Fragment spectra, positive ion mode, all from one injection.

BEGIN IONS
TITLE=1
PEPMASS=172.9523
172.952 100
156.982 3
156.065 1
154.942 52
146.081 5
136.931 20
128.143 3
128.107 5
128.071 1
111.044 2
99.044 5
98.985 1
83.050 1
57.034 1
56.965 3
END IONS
Losses from the precursor: H2O to 154.942, 2 H2O to 136.931. It comes off at 185 s.

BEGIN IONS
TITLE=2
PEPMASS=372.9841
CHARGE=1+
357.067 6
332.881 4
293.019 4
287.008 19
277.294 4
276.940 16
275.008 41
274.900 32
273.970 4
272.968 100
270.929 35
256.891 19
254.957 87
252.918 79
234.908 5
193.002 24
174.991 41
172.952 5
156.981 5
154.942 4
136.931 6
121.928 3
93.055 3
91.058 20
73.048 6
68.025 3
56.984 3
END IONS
Likely inorganic or metal-containing ion. Estimated probability 0.80. It comes off at 184 s.

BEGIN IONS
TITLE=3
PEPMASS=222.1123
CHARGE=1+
222.112 25 C12H16NO3+ (precursor)
204.102 8 C12H14NO2+
196.135 3
195.121 18
194.118 100 C11H16NO2+
178.087 3
177.111 4
176.107 22 C11H14NO+
166.050 5 C8H8NO3+
164.070 2
149.116 9
148.112 59 C10H14N+
139.059 9
138.055 80 C7H8NO2+
126.073 14
120.081 2
113.060 22 C6H9O2+
111.064 4
110.060 51 C6H8NO+
98.985 5
95.050 6 C6H7O+
94.066 5 C6H8N+
83.069 2
82.066 35 C5H8N+
67.055 2
END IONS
Likely formula C12H15NO3 ([M+H]+, ion C12H16NO3+). Estimated probability 0.82. It comes off at 181 s.

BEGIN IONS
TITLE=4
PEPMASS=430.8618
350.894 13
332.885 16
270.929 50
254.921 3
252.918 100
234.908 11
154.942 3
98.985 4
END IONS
Likely inorganic or metal-containing ion. Estimated probability 0.80. It comes off at 184 s.

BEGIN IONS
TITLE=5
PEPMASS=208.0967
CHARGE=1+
208.097 31 C11H14NO3+ (precursor)
191.090 3
190.086 16 C11H12NO2+
182.118 3
182.081 8 C9H12NO3+
181.105 6
180.102 28 C10H14NO2+
172.952 6
164.108 6 C10H14NO+
164.071 5 C9H10NO2+
163.095 13
162.091 100 C10H12NO+
154.942 5
135.100 7
134.096 55 C9H12N+
108.045 3
END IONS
Likely formula C11H13NO3 ([M+H]+, ion C11H14NO3+). Estimated probability 0.77. It comes off at 182 s.

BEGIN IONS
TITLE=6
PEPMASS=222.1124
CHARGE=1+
222.112 22 C12H16NO3+ (precursor)
204.102 7 C12H14NO2+
196.133 2
195.121 17
194.118 100 C11H16NO2+
178.086 4 C10H12NO2+
177.110 4
176.107 22 C11H14NO+
166.050 5 C8H8NO3+
164.070 3
149.116 9
148.112 56 C10H14N+
139.058 9
138.055 80 C7H8NO2+
126.073 12
120.081 3
113.060 20 C6H9O2+
111.064 5
110.060 49 C6H8NO+
98.985 6
95.050 6 C6H7O+
94.066 7 C6H8N+
83.069 2
82.066 33 C5H8N+
67.055 2
END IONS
Likely formula C12H15NO3 ([M+H]+, ion C12H16NO3+). Estimated probability 0.82. It comes off at 187 s.

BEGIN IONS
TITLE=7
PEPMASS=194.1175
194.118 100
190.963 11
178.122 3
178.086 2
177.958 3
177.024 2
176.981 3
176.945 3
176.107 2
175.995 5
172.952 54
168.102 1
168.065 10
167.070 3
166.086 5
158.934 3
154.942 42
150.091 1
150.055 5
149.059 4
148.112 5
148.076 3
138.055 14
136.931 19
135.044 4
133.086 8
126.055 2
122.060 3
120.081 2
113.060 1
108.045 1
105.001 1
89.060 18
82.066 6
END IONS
Likely formula C11H15NO2 ([M+H]+, ion C11H16NO2+). Much of the strong signal is not assigned to this ion. It comes off at 181 s.

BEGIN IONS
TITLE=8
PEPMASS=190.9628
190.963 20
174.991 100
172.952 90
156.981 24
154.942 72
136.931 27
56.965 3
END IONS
Likely inorganic or metal-containing ion. Estimated probability 0.80. It comes off at 182 s.

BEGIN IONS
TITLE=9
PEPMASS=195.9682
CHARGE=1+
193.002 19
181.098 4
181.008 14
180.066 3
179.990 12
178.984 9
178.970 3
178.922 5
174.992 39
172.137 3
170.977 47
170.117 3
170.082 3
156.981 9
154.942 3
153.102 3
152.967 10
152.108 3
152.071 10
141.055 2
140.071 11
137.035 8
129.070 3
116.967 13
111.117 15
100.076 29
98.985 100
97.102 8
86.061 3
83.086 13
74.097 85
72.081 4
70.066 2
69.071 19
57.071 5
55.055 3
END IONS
No confident match or formula. It comes off at 182 s.

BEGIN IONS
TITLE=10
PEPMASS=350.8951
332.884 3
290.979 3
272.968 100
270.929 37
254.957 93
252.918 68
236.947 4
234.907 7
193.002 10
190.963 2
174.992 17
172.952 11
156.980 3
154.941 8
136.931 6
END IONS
Likely inorganic or metal-containing ion. Estimated probability 0.80. It comes off at 184 s.

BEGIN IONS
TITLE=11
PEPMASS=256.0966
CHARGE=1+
256.097 2 C15H14NO3+ (precursor)
239.982 3
238.980 15
229.105 21
228.102 100 C14H14NO2+
215.912 7
212.092 7
211.095 10
210.091 38 C14H12NO+
192.065 4
183.100 9
182.096 48 C13H12N+
176.962 11
98.985 4
57.071 5
END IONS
Tentative composition C15H14NO3+. Estimated probability 0.77. It comes off at 183 s.

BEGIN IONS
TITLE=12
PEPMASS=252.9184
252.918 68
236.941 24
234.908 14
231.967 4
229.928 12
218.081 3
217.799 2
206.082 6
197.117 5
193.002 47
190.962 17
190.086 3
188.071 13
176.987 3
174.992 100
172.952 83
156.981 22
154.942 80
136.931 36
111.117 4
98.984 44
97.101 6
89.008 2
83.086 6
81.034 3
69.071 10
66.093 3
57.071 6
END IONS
Unassigned. It comes off at 181 s.

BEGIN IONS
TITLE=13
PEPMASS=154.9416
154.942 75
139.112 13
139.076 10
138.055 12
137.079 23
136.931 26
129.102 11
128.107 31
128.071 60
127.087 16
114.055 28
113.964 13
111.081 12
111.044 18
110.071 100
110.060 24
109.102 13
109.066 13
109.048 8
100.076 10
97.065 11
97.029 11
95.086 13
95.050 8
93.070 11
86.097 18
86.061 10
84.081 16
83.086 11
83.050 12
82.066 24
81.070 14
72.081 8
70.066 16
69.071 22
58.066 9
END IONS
Losses from the precursor: H2O to 136.931. It comes off at 184 s.

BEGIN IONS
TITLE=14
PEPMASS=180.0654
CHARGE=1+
180.065 45 C9H10NO3+ (precursor)
163.940 2
162.091 4
153.074 13
153.014 8
152.071 100 C8H10NO2+
136.076 3
135.064 3
134.060 29 C8H8NO+
109.048 6
108.045 70 C6H6NO+
106.065 6 C7H8N+
105.034 8 C7H5O+
80.050 2
END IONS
Likely formula C9H9NO3 ([M+H]+, ion C9H10NO3+). Estimated probability 0.90. It comes off at 183 s.

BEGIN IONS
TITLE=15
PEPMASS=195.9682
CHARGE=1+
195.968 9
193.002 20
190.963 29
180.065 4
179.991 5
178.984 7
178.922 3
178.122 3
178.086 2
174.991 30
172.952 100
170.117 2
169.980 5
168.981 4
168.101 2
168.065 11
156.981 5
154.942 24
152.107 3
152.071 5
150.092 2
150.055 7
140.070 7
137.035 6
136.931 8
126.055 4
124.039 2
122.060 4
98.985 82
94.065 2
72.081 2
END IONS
Not annotated. It comes off at 180 s.

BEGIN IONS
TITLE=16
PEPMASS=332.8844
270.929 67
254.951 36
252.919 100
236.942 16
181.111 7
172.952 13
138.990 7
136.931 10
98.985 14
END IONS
Likely inorganic or metal-containing ion. Estimated probability 0.80. It comes off at 182 s.

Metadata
Sample origin: Clostridium difficile
Mass spectrometer: UHPLC dionex 3000- qExactive Focus
Time: 6 h exponential growth
Strain: 630Δerm
Medium: sporulation medium
Material: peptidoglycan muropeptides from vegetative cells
Study: 2020 LCMS CdifficilePGs deacetylation
Keywords: N-deacetylase, Lysozyme, peptidoglycan
